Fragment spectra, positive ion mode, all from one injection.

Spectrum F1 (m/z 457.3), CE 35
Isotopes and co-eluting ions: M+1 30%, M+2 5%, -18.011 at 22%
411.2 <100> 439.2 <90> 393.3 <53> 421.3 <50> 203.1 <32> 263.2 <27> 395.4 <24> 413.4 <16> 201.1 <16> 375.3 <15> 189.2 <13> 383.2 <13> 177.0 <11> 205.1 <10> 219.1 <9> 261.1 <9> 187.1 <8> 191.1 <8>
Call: Ion formula probably C29H45O4+. The call may need more than this one scan. RT = 52.0 min

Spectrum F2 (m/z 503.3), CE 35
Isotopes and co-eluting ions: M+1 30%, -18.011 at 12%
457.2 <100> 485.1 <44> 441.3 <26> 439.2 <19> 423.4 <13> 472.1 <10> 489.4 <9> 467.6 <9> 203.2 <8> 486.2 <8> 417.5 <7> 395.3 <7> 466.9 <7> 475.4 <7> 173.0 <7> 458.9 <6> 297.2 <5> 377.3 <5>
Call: Ion formula probably C30H47O6+. The call may need more than this one scan. RT = 52.4 min

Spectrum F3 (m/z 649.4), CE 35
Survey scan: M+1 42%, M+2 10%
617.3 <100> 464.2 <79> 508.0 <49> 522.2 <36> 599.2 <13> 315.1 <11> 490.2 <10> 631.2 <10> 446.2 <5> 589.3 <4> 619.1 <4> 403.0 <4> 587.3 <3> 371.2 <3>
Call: Ion formula probably C32H53N6O8+. The call may need more than this one scan. RT = 52.0 min

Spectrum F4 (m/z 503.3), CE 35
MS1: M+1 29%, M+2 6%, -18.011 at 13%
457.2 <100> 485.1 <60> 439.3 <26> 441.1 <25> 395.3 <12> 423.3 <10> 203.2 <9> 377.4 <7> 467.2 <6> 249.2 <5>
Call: Ion formula probably C30H47O6+. The call may need more than this one scan. RT = 52.3 min

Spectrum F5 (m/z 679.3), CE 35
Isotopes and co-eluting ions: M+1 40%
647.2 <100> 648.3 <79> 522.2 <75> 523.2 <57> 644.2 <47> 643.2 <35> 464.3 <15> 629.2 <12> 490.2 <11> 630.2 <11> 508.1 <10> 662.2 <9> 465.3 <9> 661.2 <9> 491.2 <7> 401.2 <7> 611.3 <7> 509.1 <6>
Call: Ion formula probably C35H43N4O10+. The call may need more than this one scan. RT = 49.4 min

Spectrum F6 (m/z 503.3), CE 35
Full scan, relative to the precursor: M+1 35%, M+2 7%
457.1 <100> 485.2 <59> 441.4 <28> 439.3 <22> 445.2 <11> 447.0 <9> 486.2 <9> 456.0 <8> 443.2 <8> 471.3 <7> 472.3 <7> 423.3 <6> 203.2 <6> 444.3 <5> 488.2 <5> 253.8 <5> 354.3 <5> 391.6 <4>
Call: Ion formula probably C30H47O6+. The call may need more than this one scan. RT = 51.9 min

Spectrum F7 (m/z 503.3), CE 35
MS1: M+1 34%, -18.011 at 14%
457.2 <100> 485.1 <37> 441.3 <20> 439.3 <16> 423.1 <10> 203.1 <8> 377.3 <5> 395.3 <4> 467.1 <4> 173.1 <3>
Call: Ion formula probably C30H47O6+. The call may need more than this one scan. RT = 52.2 min

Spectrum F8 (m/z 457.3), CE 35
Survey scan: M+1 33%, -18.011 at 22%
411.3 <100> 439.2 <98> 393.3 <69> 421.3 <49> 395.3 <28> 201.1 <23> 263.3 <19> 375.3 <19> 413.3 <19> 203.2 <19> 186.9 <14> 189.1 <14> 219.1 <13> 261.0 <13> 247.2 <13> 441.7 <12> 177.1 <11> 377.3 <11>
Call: Ion formula probably C29H45O4+. The call may need more than this one scan. RT = 51.9 min

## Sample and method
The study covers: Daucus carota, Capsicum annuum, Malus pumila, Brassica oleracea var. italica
Acquired on: LTQ-FT (Thermo Fisher Scientific)
Sample: organism: Spinacia oleracea; isolate: KDRI2022_SE62_KP013; tissue: shoot
Study: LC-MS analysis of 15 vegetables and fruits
